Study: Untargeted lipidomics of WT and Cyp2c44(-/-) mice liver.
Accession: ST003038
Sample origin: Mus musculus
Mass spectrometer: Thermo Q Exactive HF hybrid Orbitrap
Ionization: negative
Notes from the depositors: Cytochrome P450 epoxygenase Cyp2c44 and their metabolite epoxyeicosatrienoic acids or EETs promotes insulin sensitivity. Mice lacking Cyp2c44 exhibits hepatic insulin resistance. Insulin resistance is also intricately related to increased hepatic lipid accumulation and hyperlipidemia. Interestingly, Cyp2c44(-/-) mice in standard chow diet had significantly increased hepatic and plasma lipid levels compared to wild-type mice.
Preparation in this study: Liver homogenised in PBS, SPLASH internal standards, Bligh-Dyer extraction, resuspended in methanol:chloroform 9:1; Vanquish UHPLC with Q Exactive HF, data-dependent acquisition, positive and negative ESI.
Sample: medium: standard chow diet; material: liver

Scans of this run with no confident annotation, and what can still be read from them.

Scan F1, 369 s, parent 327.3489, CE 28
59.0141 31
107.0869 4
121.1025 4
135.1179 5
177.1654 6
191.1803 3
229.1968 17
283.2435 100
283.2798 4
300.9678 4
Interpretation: By mass alone: 59.0141 C2H3O2-. No formula scored well. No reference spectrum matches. The spectrum may be mixed.

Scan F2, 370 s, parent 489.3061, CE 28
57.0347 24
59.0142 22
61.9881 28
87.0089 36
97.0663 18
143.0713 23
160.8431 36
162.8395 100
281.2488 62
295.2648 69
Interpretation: Best ion formula, uncertain: C25H45O9-. (p = 0.81) The spectrum may be mixed.
Peaks: m/z 57.0347 C3H5O- | m/z 59.0142 C2H3O2- | m/z 87.0089 C3H3O3- | m/z 97.0663 C6H9O- | m/z 143.0713 C7H11O3- | m/z 281.2488 C18H33O2- | m/z 295.2648 C19H35O2-

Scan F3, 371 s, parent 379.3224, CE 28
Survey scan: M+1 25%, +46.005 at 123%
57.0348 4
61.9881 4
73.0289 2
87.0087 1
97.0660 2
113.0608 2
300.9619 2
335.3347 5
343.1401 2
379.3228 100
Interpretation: Best ion formula, uncertain: C24H43O3-.

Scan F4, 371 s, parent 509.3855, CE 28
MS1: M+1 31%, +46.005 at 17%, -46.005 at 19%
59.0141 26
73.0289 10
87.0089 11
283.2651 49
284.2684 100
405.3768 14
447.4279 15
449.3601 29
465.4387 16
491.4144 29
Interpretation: Best ion formula, uncertain: C30H53O6-. Another ion of the same compound would help confirm this.

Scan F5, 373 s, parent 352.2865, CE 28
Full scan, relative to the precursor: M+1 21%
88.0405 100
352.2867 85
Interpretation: C21H38NO3-; most likely C21H39NO3 as [M-H]-. No structure assigned. (p = 0.81).
Peaks: m/z 88.0405 C3H6NO2- | m/z 352.2867 C21H38NO3- (precursor)

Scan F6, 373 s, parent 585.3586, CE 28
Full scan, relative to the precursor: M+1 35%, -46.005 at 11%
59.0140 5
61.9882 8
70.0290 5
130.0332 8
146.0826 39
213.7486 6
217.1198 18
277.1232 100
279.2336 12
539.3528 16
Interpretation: Best ion formula, uncertain: C30H53N2O7S-. (p = 0.63).
Peaks: m/z 59.0140 C2H3O2- | m/z 70.0290 C3H4NO- | m/z 130.0332 C5H8NOS- | m/z 146.0826 C6H12NO3- | m/z 217.1198 C9H17N2O4- | m/z 279.2336 C18H31O2- | m/z 539.3528 C29H51N2O5S-

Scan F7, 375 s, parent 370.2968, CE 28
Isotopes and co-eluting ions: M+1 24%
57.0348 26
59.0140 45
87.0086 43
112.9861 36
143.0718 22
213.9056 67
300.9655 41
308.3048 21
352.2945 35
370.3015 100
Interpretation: By mass alone: 143.0718 C7H11O3-, 87.0086 C3H3O3-, 59.0140 C2H3O2-, 57.0348 C3H5O-. No formula scored well. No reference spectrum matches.

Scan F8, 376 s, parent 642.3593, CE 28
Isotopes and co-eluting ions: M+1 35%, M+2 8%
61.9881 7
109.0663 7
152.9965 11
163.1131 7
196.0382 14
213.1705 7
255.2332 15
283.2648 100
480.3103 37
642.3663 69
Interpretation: By mass alone: 163.1131 C11H15O-, 109.0663 C7H9O-. No formula scored well. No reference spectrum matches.

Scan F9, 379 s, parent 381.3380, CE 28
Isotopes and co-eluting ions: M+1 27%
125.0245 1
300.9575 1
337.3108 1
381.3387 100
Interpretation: Ion formula C24H45O3-; adduct and structure open.

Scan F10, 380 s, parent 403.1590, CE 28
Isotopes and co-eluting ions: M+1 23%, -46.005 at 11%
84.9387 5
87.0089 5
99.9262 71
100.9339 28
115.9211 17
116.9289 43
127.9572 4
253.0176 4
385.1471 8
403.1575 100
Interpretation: By mass alone: 87.0089 C3H3O3-. No formula scored well. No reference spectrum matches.

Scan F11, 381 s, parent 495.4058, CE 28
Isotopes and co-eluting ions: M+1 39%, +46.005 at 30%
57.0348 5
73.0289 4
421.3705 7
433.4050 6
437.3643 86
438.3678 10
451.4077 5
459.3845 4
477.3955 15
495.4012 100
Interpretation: Losses from the precursor: H2O to 477.3955. Tentative formulas, best first: C30H55O5- 0.96. If C30H55O5-: fragments: 477.3955 C30H53O4-, 459.3845 C30H51O3-, 437.3643 C27H49O4-, 433.4050 C29H53O2-, 421.3705 C27H49O3-, 73.0289 C3H5O2-, 57.0348 C3H5O-. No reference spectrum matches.

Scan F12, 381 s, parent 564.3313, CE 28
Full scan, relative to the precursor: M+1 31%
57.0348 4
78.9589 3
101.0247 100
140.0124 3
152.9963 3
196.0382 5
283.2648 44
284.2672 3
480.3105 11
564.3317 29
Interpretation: Tentatively the lipid PE 22:1;O (C27H52NO9P, [M-H]-). (p = 0.83).
Peaks: m/z 57.0348 C3H5O- | m/z 101.0247 C4H5O3- | m/z 196.0382 C5H11NO5P- | m/z 283.2648 C18H35O2- | m/z 480.3105 C23H47NO7P- | m/z 564.3317 C27H51NO9P- (precursor)

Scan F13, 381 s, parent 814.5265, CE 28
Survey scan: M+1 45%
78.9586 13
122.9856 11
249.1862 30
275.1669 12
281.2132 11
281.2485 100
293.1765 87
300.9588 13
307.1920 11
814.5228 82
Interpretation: Best ion formula, uncertain: C43H77NO11P-. (p = 0.51).
Peaks: m/z 78.9586 O3P- | m/z 122.9856 C2H4O4P- | m/z 249.1862 C16H25O2- | m/z 281.2132 C17H29O3- | m/z 281.2485 C18H33O2- | m/z 293.1765 C17H25O4- | m/z 307.1920 C18H27O4- | m/z 814.5228 C43H77NO11P- (precursor)

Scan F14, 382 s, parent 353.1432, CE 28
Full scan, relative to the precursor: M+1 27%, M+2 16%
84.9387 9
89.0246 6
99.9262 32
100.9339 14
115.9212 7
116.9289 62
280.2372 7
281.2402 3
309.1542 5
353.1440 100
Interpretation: By mass alone: 89.0246 C3H5O3-. No formula scored well. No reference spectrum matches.

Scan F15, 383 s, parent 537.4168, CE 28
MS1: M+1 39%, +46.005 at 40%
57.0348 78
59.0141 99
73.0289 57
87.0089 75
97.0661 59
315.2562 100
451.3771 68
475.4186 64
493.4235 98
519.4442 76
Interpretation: By mass alone: 97.0661 C6H9O-, 87.0089 C3H3O3-, 59.0141 C2H3O2-, 57.0348 C3H5O-. No formula scored well. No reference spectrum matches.

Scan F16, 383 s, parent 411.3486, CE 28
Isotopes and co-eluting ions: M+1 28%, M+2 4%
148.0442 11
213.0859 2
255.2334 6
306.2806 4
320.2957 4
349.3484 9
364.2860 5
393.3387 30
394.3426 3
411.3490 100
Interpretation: Ion formula C25H47O4-; adduct and structure open. This scan alone may not settle the call. (p = 0.96).
Peaks: m/z 255.2334 C16H31O2- | m/z 349.3484 C24H45O- | m/z 393.3387 C25H45O3- | m/z 411.3490 C25H47O4- (precursor)

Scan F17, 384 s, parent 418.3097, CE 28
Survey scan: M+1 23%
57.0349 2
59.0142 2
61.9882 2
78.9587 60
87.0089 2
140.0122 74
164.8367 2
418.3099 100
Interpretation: Tentative formulas, best first: C22H45NO4P- 0.69. Top candidate: [M-H]- of C22H46NO4P. If C22H45NO4P-: fragments: 140.0122 C2H7NO4P-, 78.9587 O3P-. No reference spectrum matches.

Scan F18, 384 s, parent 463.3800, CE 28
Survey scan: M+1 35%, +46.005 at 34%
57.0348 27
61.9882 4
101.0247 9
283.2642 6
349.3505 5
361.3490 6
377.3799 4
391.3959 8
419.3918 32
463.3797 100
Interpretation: Ion formula C29H51O4-; adduct and structure open. (p = 0.94).
Peaks: m/z 57.0348 C3H5O- | m/z 101.0247 C4H5O3- | m/z 283.2642 C18H35O2- | m/z 361.3490 C25H45O- | m/z 377.3799 C26H49O- | m/z 391.3959 C27H51O- | m/z 463.3797 C29H51O4- (precursor)

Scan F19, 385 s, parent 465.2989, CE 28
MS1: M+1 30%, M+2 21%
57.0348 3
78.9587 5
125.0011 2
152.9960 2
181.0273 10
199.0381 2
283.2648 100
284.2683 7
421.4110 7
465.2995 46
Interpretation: C23H46O7P-; most likely C23H47O7P as [M-H]-. No structure assigned. Likely class: Glycerophospholipids. (p = 0.85).
Peaks: m/z 78.9587 O3P- | m/z 181.0273 C5H10O5P- | m/z 283.2648 C18H35O2- | m/z 465.2995 C23H46O7P- (precursor)
Candidates for C23H47O7P [M-H]-, with the chance of each: CCCCCCCCCCCCCCCCCC(=O)OCC(O)COP(=O)(O)OCC (in silico) 0.17 | something else 0.83

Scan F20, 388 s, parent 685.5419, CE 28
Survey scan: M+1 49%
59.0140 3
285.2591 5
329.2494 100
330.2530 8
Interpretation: Best ion formula, uncertain: C43H73O6-. This scan alone may not settle the call. (p = 0.81).
Peaks: m/z 285.2591 C21H33- | m/z 329.2494 C22H33O2-

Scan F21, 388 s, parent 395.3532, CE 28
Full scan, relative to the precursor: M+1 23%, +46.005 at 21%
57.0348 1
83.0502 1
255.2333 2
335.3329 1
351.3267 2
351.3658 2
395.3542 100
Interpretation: Ion formula C25H47O3-; adduct and structure open. (p = 0.99).
Peaks: m/z 57.0348 C3H5O- | m/z 83.0502 C5H7O- | m/z 255.2333 C16H31O2- | m/z 335.3329 C23H43O- | m/z 351.3267 C23H43O2- | m/z 395.3542 C25H47O3- (precursor)

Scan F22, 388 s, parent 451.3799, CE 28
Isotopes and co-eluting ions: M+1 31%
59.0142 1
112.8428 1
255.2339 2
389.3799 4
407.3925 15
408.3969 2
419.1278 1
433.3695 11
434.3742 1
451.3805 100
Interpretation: Ion formula C28H51O4-; adduct and structure open.

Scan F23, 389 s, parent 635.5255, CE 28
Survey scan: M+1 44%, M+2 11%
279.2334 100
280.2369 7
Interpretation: Best ion formula, uncertain: C39H71O6-. (p = 0.54).
Peaks: m/z 279.2334 C18H31O2-

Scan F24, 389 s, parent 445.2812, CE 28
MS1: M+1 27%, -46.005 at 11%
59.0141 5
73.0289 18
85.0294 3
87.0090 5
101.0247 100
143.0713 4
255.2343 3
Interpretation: Best ion formula, uncertain: C23H41O8-. (p = 0.51).
Peaks: m/z 59.0141 C2H3O2- | m/z 73.0289 C3H5O2- | m/z 87.0090 C3H3O3- | m/z 101.0247 C4H5O3-

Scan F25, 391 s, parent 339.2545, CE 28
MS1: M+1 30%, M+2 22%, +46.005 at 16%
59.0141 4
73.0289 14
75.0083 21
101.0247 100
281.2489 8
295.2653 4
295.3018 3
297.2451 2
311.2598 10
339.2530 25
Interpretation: C20H35O4-; most likely C20H36O4 as [M-H]-. No structure assigned. (p = 0.87).
Peaks: m/z 59.0141 C2H3O2- | m/z 73.0289 C3H5O2- | m/z 75.0083 C2H3O3- | m/z 101.0247 C4H5O3- | m/z 281.2489 C18H33O2- | m/z 311.2598 C19H35O3- | m/z 339.2530 C20H35O4- (precursor)

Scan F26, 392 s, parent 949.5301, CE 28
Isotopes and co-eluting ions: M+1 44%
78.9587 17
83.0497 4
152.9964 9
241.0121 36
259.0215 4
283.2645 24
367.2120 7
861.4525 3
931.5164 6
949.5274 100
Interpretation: [M-H]- of C47H83O17P; a weak lead is CCC=CCC(O)C=CC1OC(O)CC(O)C1CC=CCCCC(=O)OC(COC(=O)CCCCCCCCCCCCCCCCC)COP(=O)(O)OC1C(O)C(O)C(O)C(O)C1O or something close to it. (p = 0.58).
Peaks: m/z 78.9587 O3P- | m/z 83.0497 C5H7O- | m/z 152.9964 C3H6O5P- | m/z 241.0121 C6H10O8P- | m/z 283.2645 C18H35O2- | m/z 367.2120 C20H31O6- | m/z 949.5274 C47H82O17P- (precursor)

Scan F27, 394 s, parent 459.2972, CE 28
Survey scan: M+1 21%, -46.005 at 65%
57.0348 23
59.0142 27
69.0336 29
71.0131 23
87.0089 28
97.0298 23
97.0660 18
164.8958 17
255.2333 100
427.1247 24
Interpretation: Best ion formula, uncertain: C24H43O8-. (p = 0.58).
Peaks: m/z 57.0348 C3H5O- | m/z 59.0142 C2H3O2- | m/z 71.0131 C3H3O2- | m/z 87.0089 C3H3O3- | m/z 97.0298 C5H5O2- | m/z 97.0660 C6H9O- | m/z 255.2333 C16H31O2-

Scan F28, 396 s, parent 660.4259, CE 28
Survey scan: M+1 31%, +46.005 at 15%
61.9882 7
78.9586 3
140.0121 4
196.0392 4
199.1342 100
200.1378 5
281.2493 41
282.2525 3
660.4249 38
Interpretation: Best ion formula, uncertain: C34H63NO9P-.
Peaks: m/z 140.0121 C2H7NO4P- | m/z 199.1342 C11H19O3- | m/z 281.2493 C18H33O2- | m/z 660.4249 C34H63NO9P- (precursor)

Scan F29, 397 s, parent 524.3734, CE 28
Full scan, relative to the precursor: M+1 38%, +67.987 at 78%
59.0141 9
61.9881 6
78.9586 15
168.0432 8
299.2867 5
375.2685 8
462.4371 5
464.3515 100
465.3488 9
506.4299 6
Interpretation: Best ion formula, uncertain: C26H55NO7P-. (p = 0.51).
Peaks: m/z 59.0141 C2H3O2- | m/z 78.9586 O3P- | m/z 168.0432 C4H11NO4P- | m/z 375.2685 C20H40O4P- | m/z 464.3515 C24H51NO5P-

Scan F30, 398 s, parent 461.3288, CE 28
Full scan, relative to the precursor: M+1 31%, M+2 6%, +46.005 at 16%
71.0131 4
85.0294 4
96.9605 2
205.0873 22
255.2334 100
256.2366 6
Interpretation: Best ion formula, uncertain: C28H45O5-. (p = 0.89).
Peaks: m/z 71.0131 C3H3O2- | m/z 85.0294 C4H5O2- | m/z 205.0873 C12H13O3- | m/z 255.2334 C16H31O2-

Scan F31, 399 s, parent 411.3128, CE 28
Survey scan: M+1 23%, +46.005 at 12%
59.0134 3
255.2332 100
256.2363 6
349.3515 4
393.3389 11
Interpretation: Tentative formulas, best first: C24H43O5- 0.80. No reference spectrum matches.

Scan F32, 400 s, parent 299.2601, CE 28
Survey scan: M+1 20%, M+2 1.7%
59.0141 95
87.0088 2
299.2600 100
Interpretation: Ion formula C18H35O3-; adduct and structure open. Likely class: Fatty Acyls. This scan alone may not settle the call. (p = 0.98).
Peaks: m/z 59.0141 C2H3O2- | m/z 299.2600 C18H35O3- (precursor)

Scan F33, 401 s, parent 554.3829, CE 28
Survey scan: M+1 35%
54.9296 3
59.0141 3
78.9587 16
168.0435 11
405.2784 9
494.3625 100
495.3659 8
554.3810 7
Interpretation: Tentatively the lipid LPC O-18:0 (C26H56NO6P, [M+HCOO]-). (p = 0.61).
Peaks: m/z 78.9587 O3P- | m/z 168.0435 C4H11NO4P- | m/z 405.2784 C21H42O5P- | m/z 494.3625 C25H53NO6P- | m/z 554.3810 C27H57NO8P- (precursor)

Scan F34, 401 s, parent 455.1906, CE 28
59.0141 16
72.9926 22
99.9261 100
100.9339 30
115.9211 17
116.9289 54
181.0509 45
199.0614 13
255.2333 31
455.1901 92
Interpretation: By mass alone: 59.0141 C2H3O2-. No formula scored well. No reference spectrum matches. The spectrum may be mixed.
